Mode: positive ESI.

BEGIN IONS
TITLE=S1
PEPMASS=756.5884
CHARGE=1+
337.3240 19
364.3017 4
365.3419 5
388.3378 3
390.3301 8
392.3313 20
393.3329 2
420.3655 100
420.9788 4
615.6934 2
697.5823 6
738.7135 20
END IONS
Tentative composition C43H83NO7P+. Eluted at 3688 s.

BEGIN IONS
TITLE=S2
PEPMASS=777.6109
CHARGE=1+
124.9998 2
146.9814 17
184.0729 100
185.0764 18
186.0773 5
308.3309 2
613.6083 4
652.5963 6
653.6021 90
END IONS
Tentatively the lipid PC 34:1 (C42H82NO8P, [M+NH4]+). A better scan would help confirm this. Eluted at 3693 s.

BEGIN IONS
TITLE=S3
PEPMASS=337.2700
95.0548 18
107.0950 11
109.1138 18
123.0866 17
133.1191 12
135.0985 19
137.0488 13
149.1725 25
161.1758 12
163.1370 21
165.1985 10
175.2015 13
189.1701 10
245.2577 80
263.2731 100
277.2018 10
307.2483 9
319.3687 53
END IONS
Composition C21H37O3+; not identified further. A better scan would help confirm this. Eluted at 3705 s.

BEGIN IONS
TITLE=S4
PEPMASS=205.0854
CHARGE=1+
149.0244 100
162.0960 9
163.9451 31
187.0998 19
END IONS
Likely formula C12H12O3 ([M+H]+, ion C12H13O3+). Eluted at 3709 s.

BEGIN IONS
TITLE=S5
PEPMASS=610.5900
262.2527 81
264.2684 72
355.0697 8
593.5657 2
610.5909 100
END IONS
Tentative composition C42H76NO+. Eluted at 3713 s.

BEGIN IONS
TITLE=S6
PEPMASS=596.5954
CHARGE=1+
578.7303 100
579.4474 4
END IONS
Composition C38H78NO3+; not identified further. A better scan would help confirm this. Some main peaks are unassigned, so the spectrum may be mixed. Eluted at 3731 s.

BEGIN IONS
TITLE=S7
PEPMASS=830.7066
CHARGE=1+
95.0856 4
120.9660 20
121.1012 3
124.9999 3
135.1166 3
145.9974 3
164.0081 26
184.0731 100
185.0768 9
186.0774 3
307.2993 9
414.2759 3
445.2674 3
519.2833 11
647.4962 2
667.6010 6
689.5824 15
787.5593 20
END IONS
Tentatively the lipid SM 42:2;O2 (C47H93N2O6P, [M+NH4]+). This ion alone may not settle the call. Eluted at 3734 s.

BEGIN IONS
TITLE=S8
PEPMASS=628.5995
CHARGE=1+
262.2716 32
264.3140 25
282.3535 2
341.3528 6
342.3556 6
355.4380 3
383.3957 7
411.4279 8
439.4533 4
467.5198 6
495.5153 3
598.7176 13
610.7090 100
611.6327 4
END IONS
Composition C42H78NO2+; not identified further. A better scan would help confirm this. Some main peaks are unassigned, so the spectrum may be mixed. Eluted at 3747 s.

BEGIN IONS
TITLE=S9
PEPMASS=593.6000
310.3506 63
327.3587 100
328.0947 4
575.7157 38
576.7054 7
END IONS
Composition C38H77N2O2+; not identified further. A better scan would help confirm this. Some main peaks are unassigned, so the spectrum may be mixed. Eluted at 3747 s.

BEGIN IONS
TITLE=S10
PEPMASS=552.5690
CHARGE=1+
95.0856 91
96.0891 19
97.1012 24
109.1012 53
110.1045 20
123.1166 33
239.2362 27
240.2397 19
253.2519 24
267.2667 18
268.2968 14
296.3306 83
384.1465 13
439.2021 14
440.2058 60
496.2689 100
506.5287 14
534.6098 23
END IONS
Tentative composition C36H74NO2+. A better scan would help confirm this. Eluted at 3748 s.

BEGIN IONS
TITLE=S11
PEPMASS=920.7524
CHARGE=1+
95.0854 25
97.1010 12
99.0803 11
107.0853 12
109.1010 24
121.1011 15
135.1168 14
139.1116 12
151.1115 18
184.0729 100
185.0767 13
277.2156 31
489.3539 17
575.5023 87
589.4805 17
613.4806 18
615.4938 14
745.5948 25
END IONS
By mass alone: 121.1011 C9H13+, 109.1010 C8H13+, 95.0854 C7H11+. Eluted at 3756 s.

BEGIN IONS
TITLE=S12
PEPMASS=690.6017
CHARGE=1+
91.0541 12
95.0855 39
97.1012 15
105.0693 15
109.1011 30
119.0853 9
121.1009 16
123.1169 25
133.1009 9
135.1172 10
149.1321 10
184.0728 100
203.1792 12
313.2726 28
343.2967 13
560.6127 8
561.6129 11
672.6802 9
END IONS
By mass alone: 123.1169 C9H15+, 109.1011 C8H13+, 95.0855 C7H11+. Eluted at 3764 s.

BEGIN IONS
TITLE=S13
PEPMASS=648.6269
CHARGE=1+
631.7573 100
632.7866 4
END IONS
Tentative composition C42H82NO3+. A better scan would help confirm this. Some main peaks are unassigned, so the spectrum may be mixed. Eluted at 3772 s.

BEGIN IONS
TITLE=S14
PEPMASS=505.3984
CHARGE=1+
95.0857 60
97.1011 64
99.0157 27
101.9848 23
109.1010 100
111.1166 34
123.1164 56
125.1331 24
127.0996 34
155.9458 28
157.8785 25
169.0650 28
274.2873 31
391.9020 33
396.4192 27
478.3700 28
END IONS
By mass alone: 109.1010 C8H13+, 97.1011 C7H13+, 95.0857 C7H11+. Eluted at 3782 s.

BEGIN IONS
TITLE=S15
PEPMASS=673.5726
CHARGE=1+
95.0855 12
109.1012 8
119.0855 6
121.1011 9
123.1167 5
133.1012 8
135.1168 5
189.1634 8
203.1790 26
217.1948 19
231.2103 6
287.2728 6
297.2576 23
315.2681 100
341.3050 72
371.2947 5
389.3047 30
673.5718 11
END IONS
Likely formula C43H76O5 ([M+H]+, ion C43H77O5+). Class: Glycerolipids. A better scan would help confirm this. Eluted at 3783 s.

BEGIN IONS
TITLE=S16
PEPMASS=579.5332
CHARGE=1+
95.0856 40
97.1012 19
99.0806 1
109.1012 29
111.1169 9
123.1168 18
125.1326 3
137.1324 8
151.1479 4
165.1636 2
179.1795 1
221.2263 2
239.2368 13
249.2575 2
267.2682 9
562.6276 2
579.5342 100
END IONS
Tentative composition C37H71O4+. Eluted at 3786 s.

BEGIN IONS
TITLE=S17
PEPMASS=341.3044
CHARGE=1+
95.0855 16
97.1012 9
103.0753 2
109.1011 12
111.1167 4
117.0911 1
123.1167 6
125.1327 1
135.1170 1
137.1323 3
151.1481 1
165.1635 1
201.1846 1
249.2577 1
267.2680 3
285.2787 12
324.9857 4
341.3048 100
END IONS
Probably MG 18:0, C21H42O4, as [M+H-H2O]+. Eluted at 3790 s.

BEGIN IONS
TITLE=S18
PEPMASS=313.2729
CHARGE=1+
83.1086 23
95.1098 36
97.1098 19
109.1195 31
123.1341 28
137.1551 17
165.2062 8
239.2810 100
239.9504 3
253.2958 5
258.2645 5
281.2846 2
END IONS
Composition C19H37O3+; not identified further. A better scan would help confirm this. Eluted at 3791 s.

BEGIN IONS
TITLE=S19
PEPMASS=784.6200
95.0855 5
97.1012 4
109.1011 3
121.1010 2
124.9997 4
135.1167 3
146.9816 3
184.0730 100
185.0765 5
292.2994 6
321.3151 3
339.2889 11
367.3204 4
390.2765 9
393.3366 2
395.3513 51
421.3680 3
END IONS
Probably PE O-40:3, C45H86NO7P, as [M+H]+. Eluted at 3791 s.

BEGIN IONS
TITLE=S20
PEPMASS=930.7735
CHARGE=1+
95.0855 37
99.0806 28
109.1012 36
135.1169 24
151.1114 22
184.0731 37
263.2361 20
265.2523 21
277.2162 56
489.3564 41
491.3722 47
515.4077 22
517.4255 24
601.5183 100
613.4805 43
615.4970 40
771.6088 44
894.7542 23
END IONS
Losses from the precursor: 2 H2O to 894.7542. By mass alone: 135.1169 C10H15+, 109.1012 C8H13+, 95.0855 C7H11+. Eluted at 3791 s.

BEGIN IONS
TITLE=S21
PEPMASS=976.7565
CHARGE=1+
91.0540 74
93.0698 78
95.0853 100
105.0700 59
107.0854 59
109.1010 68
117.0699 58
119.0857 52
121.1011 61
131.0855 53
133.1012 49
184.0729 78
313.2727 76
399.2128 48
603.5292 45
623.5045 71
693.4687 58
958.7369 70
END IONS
By mass alone: 95.0853 C7H11+, 93.0698 C7H9+, 91.0540 C7H7+. Eluted at 3796 s.

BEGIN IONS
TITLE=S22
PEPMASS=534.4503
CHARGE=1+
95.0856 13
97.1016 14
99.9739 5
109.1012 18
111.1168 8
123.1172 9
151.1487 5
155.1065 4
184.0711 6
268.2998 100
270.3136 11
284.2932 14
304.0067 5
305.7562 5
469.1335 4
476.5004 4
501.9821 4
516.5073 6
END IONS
Tentative composition C33H60NO4+. Eluted at 3799 s.

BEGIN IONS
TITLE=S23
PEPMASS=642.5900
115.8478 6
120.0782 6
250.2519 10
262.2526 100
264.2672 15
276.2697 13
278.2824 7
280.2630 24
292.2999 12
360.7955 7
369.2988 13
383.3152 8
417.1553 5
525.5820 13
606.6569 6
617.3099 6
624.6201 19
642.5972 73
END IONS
Tentative formulas, best first: C41H76N3O2+, score 0.15. Eluted at 3803 s.

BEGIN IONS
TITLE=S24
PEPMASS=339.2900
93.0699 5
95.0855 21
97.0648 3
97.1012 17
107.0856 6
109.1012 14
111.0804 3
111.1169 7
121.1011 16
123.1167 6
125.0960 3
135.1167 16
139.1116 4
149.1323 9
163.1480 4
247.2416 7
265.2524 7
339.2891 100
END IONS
Likely formula C21H40O4 ([M+H-H2O]+, ion C21H39O3+). Eluted at 3806 s.

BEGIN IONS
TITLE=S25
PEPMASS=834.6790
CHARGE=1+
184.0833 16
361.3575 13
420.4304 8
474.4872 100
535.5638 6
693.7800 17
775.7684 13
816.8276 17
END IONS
Tentative composition C50H92NO8+. A better scan would help confirm this. Eluted at 3813 s.

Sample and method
Organism or sample type: Mus musculus; MERS coronavirus
Mass spectrometer: LTQ Orbitrap Velos
Sample: method: lipidomics LC-MS/MS positive mode, LTQ Orbitrap Velos, HSS T3; time: day 4; material: lung; dose: 5x10^6 pfu; treatment: icMERS-CoV MA1 infection, 5x10^6 pfu; strain: C57BL/6J-hDPP4
Title: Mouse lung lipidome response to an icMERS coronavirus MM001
